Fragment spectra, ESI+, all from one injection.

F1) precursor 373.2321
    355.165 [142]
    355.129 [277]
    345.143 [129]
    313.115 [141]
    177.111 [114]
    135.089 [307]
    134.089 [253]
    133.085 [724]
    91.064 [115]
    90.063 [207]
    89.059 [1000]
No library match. Formula: undetermined. By mass alone: 133.085 C6H13O3+, 89.059 C4H9O2+. Often a marker: 133.085 (polyethylene glycol unit), 89.059 (polyethylene glycol unit); isomers are possible. It comes off at 194 s.

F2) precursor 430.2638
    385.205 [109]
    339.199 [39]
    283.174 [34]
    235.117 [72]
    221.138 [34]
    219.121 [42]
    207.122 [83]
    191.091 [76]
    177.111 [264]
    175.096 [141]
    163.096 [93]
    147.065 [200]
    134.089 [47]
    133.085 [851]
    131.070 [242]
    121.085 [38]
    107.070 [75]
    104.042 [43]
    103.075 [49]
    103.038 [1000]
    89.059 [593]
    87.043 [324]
[M+NH4]+ of C18H36O10; best candidate, uncertain: CCOC(=O)COCCOCCOCCOCCOCCOCCOCCO. (p = 0.69). It comes off at 197 s.
Peak assignments: 385.205 = C16H33O10+ loss of C2H7N; 235.117 = C10H19O6+; 219.121 = C10H19O5+; 207.122 = C9H19O5+; 191.091 = C8H15O5+; 177.111 = C8H17O4+; 175.096 = C8H15O4+; 163.096 = C7H15O4+; 147.065 = C6H11O4+; 133.085 = C6H13O3+; 131.070 = C6H11O3+; 107.070 = C4H11O3+; 103.075 = C5H11O2+; 103.038 = C4H7O3+; 89.059 = C4H9O2+; 87.043 = C4H7O2+
Structure candidates for C18H36O10 [M+NH4]+, most likely first: CCOC(=O)COCCOCCOCCOCCOCCOCCOCCO, p=69%; COC(=O)CCOCCOCCOCCOCCOCCOCCOCCO, p=5%; other, p=26%

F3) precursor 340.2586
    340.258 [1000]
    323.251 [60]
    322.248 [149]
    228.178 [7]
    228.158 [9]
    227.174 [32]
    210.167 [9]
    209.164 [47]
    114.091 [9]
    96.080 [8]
[M+H]+ of C18H33N3O3, probably O=C1CCCCCNC(=O)CCCCCNC(=O)CCCCCN1. (p = 0.75). It comes off at 199 s.
Peak assignments: 340.258 = precursor; 322.248 = C18H32N3O2+ loss of H2O; 228.158 = C12H22NO3+; 227.174 = C12H23N2O2+; 209.164 = C12H21N2O+; 114.091 = C6H12NO+; 96.080 = C6H10N+
Structure candidates for C18H33N3O3 [M+H]+, most likely first: O=C1CCCCCNC(=O)CCCCCNC(=O)CCCCCN1, p=75%; other, p=25%

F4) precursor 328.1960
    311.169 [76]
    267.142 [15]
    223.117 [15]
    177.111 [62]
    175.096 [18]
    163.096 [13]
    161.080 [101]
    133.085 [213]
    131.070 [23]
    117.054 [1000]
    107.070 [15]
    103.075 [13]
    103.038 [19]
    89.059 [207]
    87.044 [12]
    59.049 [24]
[M+NH4]+ of C13H26O8, probably COC(=O)COCCOCCOCCOCCOCCO. Likely class: Carboxylic acids and derivatives. (p = 0.73). It comes off at 202 s.
Peak assignments: 311.169 = C13H27O8+ loss of NH3; 177.111 = C8H17O4+ (*CCOCCOCCOCCO); 161.080 = C7H13O4+; 133.085 = C6H13O3+ (*CCOCCOCCO); 117.054 = C5H9O3+; 89.059 = C4H9O2+ (*CCOCCO)
Structure candidates for C13H26O8 [M+NH4]+, most likely first: COC(=O)COCCOCCOCCOCCOCCO, p=73%; other, p=27%

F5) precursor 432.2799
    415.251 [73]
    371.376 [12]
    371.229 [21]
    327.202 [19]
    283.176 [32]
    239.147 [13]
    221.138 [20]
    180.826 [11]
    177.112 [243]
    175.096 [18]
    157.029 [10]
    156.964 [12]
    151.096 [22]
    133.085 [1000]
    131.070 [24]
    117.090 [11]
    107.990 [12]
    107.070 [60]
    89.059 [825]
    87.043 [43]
[M+NH4]+ of C18H38O10, probably Nonaethylene glycol, OCCOCCOCCOCCOCCOCCOCCOCCOCCO. (p = 0.88). It comes off at 205 s.
Peak assignments: 415.251 = C18H39O10+ loss of NH3; 177.112 = C8H17O4+ (*CCOCCOCCOCCO); 133.085 = C6H13O3+ (*CCOCCOCCO); 107.070 = C4H11O3+ (*OCCOCCO); 89.059 = C4H9O2+ (*CCOCCO); 87.043 = C4H7O2+
Structure candidates for C18H38O10 [M+NH4]+, most likely first: Nonaethylene glycol, OCCOCCOCCOCCOCCOCCOCCOCCOCCO, p=88%; other, p=12%

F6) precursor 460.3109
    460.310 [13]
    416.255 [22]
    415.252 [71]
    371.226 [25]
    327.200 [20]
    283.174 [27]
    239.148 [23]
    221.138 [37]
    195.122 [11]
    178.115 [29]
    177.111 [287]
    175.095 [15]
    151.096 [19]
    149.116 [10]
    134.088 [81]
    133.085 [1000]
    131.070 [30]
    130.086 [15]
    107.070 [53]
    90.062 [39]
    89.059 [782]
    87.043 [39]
[M+NH4]+ of C20H42O10; best candidate, uncertain: PEG-10EO, CCOCCOCCOCCOCCOCCOCCOCCOCCOCCO. (p = 0.55). It comes off at 207 s.
Peak assignments: 460.310 = precursor; 415.252 = C18H39O10+ loss of C2H7N; 177.111 = C8H17O4+; 133.085 = C6H13O3+; 107.070 = C4H11O3+; 89.059 = C4H9O2+
Structure candidates for C20H42O10 [M+NH4]+, most likely first: PEG-10EO, CCOCCOCCOCCOCCOCCOCCOCCOCCOCCO, p=55%; other, p=45%

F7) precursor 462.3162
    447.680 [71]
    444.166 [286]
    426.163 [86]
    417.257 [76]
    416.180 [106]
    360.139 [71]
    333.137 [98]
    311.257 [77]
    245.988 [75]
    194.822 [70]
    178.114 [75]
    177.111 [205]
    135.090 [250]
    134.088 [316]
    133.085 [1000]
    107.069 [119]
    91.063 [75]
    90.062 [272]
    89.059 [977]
Ion formula probably C20H46NO10+. What was isolated is the M+2 isotope of that ion. (p = 0.63). It comes off at 209 s.

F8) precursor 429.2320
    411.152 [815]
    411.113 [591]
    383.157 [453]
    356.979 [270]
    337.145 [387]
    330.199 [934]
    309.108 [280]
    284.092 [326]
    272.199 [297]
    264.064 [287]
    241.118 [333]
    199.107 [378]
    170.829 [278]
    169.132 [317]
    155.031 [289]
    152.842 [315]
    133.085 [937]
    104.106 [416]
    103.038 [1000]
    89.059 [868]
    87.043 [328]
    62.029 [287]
Ion formula probably C18H37O11+. This scan alone may not settle the call. It comes off at 212 s.

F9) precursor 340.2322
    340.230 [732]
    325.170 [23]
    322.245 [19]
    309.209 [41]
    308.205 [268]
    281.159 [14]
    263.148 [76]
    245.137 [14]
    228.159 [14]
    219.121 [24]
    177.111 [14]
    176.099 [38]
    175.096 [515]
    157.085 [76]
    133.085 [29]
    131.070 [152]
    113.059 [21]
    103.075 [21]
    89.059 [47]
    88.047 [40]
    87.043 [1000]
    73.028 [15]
Ion formula probably C15H34NO7+. This scan alone may not settle the call. (p = 0.73). It comes off at 215 s.
Peak assignments: 340.230 = precursor; 308.205 = C14H30NO6+ loss of CH4O; 263.148 = C12H23O6+ loss of C3H11NO; 175.096 = C8H15O4+; 157.085 = C8H13O3+; 131.070 = C6H11O3+; 89.059 = C4H9O2+; 87.043 = C4H7O2+

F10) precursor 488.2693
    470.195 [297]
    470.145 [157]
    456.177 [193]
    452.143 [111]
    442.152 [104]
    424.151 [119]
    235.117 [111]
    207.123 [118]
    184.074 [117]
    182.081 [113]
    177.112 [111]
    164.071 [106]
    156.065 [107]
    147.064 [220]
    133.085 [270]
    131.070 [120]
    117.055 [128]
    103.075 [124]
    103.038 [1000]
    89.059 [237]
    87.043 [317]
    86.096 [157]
Ion formula probably C20H42NO12+. (p = 0.59). It comes off at 215 s.
Peak assignments: 235.117 = C10H19O6+; 182.081 = C9H12NO3+; 177.112 = C8H17O4+; 164.071 = C9H10NO2+; 156.065 = C7H10NO3+; 147.064 = C6H11O4+; 133.085 = C6H13O3+; 131.070 = C6H11O3+; 117.055 = C5H9O3+; 103.075 = C5H11O2+; 103.038 = C4H7O3+; 89.059 = C4H9O2+; 87.043 = C4H7O2+
Structure candidates for C20H38O12 [M+NH4]+, most likely first: O=C(O)CCOCCOCCOCCOCCOCCOCCOCCOCCC(=O)O, p=21%; COC(=O)CCOCCOCCOCCOCCOCCOCCOCCOCC(=O)O, p=6%; CC(=O)OCCOCCOCCOCCOCCOCCOCCOCCOCC(=O)O, p=6%; COC(=O)COCCOCCOCCOCCOCCOCCOCCOCCC(=O)O, p=4%; other, p=63%

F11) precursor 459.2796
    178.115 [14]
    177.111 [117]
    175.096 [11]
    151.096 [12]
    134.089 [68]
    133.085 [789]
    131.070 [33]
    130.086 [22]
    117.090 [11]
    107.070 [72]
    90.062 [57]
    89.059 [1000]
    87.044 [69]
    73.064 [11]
[M+H]+ of C20H42O11; best candidate, uncertain: decaethylene glycol, OCCOCCOCCOCCOCCOCCOCCOCCOCCOCCO. (p = 0.70). It comes off at 219 s.
Peak assignments: 177.111 = C8H17O4+; 133.085 = C6H13O3+; 107.070 = C4H11O3+; 89.059 = C4H9O2+; 87.044 = C4H7O2+
Structure candidates for C20H42O11 [M+H]+, most likely first: decaethylene glycol, OCCOCCOCCOCCOCCOCCOCCOCCOCCOCCO, p=70%; other, p=30%

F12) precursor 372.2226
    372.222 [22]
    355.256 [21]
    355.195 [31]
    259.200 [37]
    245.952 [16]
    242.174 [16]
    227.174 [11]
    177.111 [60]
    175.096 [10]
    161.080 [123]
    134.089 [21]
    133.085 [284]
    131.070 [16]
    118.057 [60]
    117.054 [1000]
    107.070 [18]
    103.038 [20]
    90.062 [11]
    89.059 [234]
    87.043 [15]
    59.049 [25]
[M+NH4]+ of C15H30O9, probably COC(=O)COCCOCCOCCOCCOCCOCCO. (p = 0.73). It comes off at 220 s.
Peak assignments: 372.222 = precursor; 177.111 = C8H17O4+ (*CCOCCOCCOCCO); 161.080 = C7H13O4+; 133.085 = C6H13O3+ (*CCOCCOCCO); 117.054 = C5H9O3+; 89.059 = C4H9O2+ (*CCOCCO)
Structure candidates for C15H30O9 [M+NH4]+, most likely first: COC(=O)COCCOCCOCCOCCOCCOCCO, p=73%; O=C(O)CCOCCOCCOCCOCCOCCOCCO, p=5%; other, p=22%

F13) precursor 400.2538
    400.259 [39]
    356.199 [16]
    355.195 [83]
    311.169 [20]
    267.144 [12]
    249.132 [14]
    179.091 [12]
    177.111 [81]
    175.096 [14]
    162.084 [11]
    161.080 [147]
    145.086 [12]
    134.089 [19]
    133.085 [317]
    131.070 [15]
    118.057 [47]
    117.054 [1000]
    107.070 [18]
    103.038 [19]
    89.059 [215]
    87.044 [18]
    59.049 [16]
C17H38NO9+; most likely C17H34O9 as [M+NH4]+. No structure assigned. Likely class: Carboxylic acids and derivatives. (p = 0.87). It comes off at 221 s.
Peak assignments: 355.195 = C15H31O9+ loss of C2H7N; 177.111 = C8H17O4+; 161.080 = C7H13O4+; 133.085 = C6H13O3+; 117.054 = C5H9O3+; 89.059 = C4H9O2+
Structure candidates for C17H34O9 [M+NH4]+, most likely first: CCOCCOCCOCCOCCOCCOCCOCC(=O)OC, p=50%; CCOC(=O)CCOCCOCCOCCOCCOCCOCCO, p=14%; other, p=36%

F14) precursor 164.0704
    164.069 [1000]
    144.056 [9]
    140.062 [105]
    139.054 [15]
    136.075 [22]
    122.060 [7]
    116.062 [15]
Ion formula probably C9H10NO2+. It comes off at 222 s.

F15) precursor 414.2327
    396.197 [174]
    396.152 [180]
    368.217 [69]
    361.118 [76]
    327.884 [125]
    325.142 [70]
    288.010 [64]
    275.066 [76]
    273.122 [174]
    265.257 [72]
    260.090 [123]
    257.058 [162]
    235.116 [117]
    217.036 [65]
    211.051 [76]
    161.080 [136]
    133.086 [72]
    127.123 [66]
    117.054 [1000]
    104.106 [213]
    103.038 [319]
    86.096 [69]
Ion formula probably C17H36NO10+. (p = 0.58). It comes off at 225 s.
Peak assignments: 235.116 = C10H19O6+; 161.080 = C7H13O4+; 133.086 = C6H13O3+; 117.054 = C5H9O3+; 104.106 = C5H14NO+; 103.038 = C4H7O3+; 86.096 = C5H12N+
Structure candidates, most likely first: COC(=O)CCOCCOCCOCCOCCOCCOCCC(=O)O as [M+NH4]+, p=21%; COCCONCOCCOCCOCCOCCOCCOCCC(=O)O as [M+H]+, p=6%; COC(=O)CCOCCOCCOCCOCCOCCOCC(=O)OC as [M+NH4]+, p=4%; other, p=69%

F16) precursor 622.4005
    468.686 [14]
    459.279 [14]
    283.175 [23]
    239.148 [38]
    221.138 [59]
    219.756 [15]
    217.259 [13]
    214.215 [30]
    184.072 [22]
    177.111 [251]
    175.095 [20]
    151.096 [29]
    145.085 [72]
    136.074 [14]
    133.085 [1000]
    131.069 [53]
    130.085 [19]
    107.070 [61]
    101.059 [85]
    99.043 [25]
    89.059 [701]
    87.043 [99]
C27H60NO14+; most likely C27H56O14 as [M+NH4]+. No structure assigned. (p = 0.86). It comes off at 229 s.
Peak assignments: 221.138 = C10H21O5+; 177.111 = C8H17O4+; 145.085 = C7H13O3+; 133.085 = C6H13O3+; 131.069 = C6H11O3+; 107.070 = C4H11O3+; 101.059 = C5H9O2+; 89.059 = C4H9O2+; 87.043 = C4H7O2+
Structure candidates for C27H56O14 [M+NH4]+, most likely first: COCCOCCOCCOCCOCCOCCOCCOCCOCCOCCOCCOCCOCCO, p=24%; OCCOCCOCCOCCOCCOCCOCCCOCCOCCOCCOCCOCCOCCO (in silico), p=4%; CC(COCCOCCOCCOCCOCCOCCO)OCCOCCOCCOCCOCCOCCO (in silico), p=3%; CC(O)COCCOCCOCCOCCOCCOCCOCCOCCOCCOCCOCCOCCO (in silico), p=3%; other, p=66%

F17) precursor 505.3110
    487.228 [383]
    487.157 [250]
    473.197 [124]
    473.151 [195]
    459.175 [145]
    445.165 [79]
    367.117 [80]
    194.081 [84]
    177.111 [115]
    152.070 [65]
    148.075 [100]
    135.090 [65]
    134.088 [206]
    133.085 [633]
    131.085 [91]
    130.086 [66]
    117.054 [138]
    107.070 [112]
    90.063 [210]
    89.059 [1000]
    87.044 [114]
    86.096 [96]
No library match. Formula: undetermined. By mass alone: 152.070 C8H10NO2+, 133.085 C6H13O3+, 131.085 C10H11+, 117.054 C5H9O3+, 107.070 C4H11O3+, 89.059 C4H9O2+, 87.044 C4H7O2+, 86.096 C5H12N+. Often a marker: 133.085 (polyethylene glycol unit), 89.059 (polyethylene glycol unit); isomers are possible. It comes off at 232 s.

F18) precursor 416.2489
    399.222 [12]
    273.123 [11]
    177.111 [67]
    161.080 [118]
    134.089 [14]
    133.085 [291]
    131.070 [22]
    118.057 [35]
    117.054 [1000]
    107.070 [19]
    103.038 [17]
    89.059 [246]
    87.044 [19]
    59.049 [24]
[M+NH4]+ of C17H34O10, probably COC(=O)COCCOCCOCCOCCOCCOCCOCCO. Likely class: Carboxylic acids and derivatives. (p = 0.70). It comes off at 235 s.
Peak assignments: 177.111 = C8H17O4+ (*CCOCCOCCOCCO); 161.080 = C7H13O4+; 133.085 = C6H13O3+ (*CCOCCOCCO); 117.054 = C5H9O3+; 89.059 = C4H9O2+ (*CCOCCO)
Structure candidates for C17H34O10 [M+NH4]+, most likely first: COC(=O)COCCOCCOCCOCCOCCOCCOCCO, p=70%; O=C(O)CCOCCOCCOCCOCCOCCOCCOCCO, p=4%; other, p=26%

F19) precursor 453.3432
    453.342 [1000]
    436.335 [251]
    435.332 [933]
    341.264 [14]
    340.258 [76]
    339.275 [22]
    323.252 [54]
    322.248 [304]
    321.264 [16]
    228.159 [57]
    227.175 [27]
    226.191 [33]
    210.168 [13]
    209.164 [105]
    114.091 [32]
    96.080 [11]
[M+H]+ of C24H44N4O4; best candidate, uncertain: O=C1CCCCCNC(=O)CCCCCNC(=O)CCCCCNC(=O)CCCCCN1. Likely class: Lactams. (p = 0.65). It comes off at 236 s.
Peak assignments: 453.342 = precursor; 435.332 = C24H43N4O3+ loss of H2O; 340.258 = C18H34N3O3+; 322.248 = C18H32N3O2+; 228.159 = C12H22NO3+; 209.164 = C12H21N2O+
Structure candidates for C24H44N4O4 [M+H]+, most likely first: O=C1CCCCCNC(=O)CCCCCNC(=O)CCCCCNC(=O)CCCCCN1, p=65%; other, p=35%

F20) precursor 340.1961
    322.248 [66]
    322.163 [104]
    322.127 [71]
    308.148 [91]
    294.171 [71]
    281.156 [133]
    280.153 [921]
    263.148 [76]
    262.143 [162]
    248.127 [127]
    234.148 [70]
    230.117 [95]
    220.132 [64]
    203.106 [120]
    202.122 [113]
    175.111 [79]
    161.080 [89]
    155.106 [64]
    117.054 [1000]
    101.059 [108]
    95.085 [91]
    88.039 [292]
Ion formula probably C14H30NO8+. This scan alone may not settle the call. It comes off at 238 s.

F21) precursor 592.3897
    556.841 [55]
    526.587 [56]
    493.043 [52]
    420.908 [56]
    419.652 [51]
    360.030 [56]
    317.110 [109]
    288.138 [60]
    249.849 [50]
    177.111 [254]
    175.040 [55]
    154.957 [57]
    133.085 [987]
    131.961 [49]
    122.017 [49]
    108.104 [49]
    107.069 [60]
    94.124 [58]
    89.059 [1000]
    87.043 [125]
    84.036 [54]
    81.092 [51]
Ion formula probably C26H58NO13+. (p = 0.78). It comes off at 239 s.
Peak assignments: 177.111 = C8H17O4+; 133.085 = C6H13O3+; 107.069 = C4H11O3+; 89.059 = C4H9O2+; 87.043 = C4H7O2+
Structure candidates for C26H54O13 [M+NH4]+, most likely first: CCOCCOCCOCCOCCOCCOCCOCCOCCOCCOCCOCCOCCO, p=17%; OCCOCCOCCOCCOCCOCCCCOCCOCCOCCOCCOCCOCCO, p=5%; other, p=78%

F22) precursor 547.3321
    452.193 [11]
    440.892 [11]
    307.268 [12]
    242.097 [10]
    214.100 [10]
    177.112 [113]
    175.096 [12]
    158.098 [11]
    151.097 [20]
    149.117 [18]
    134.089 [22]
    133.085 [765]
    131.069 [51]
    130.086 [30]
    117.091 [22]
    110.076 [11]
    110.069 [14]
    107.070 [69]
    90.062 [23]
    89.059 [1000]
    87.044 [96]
[M+H]+ of C24H50O13, probably dodecaethylene glycol, OCCOCCOCCOCCOCCOCCOCCOCCOCCOCCOCCOCCO. Likely class: Organooxygen compounds. (p = 0.84). It comes off at 241 s.
Peak assignments: 177.112 = C8H17O4+ (*CCOCCOCCOCCO); 133.085 = C6H13O3+ (*CCOCCOCCO); 131.069 = C6H11O3+; 107.070 = C4H11O3+ (*OCCOCCO); 89.059 = C4H9O2+ (*CCOCCO); 87.044 = C4H7O2+
Structure candidates for C24H50O13 [M+H]+, most likely first: dodecaethylene glycol, OCCOCCOCCOCCOCCOCCOCCOCCOCCOCCOCCOCCO, p=84%; other, p=16%

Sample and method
Source given for the study: environmental samples
Mass spectrometer: LTQ Orbitrap Elite
Material: seawater or river water
Setting: pier ocean water
Method: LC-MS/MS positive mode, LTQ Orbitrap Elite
Site: Imperial Beach
Latitude and longitude as deposited: 32.58 N, 117.14 W
Extract: PPL solid-phase extraction
Title: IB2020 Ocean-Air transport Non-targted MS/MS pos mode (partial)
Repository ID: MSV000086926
